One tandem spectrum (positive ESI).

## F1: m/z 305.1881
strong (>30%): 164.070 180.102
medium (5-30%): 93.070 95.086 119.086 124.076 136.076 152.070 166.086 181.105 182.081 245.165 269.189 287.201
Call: Small ions: 124.076 C7H10NO+, 119.086 C9H11+, 95.086 C7H11+, 93.070 C7H9+. Elutes at 178 s.

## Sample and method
Organism or sample type: Rattus norvegicus
Acquired on: Q Exactive
Extract: methanol-water methanol-water (1:1)
Treatment: prebiotic diet (GOS and polydextrose)
Latitude and longitude as deposited: 42.06 N, 87.67 W
Method: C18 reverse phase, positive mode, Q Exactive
Time: time point 2
Material: feces
Strain: Sprague Dawley
Project: ONR Primary - Stool and Plasma
Keywords: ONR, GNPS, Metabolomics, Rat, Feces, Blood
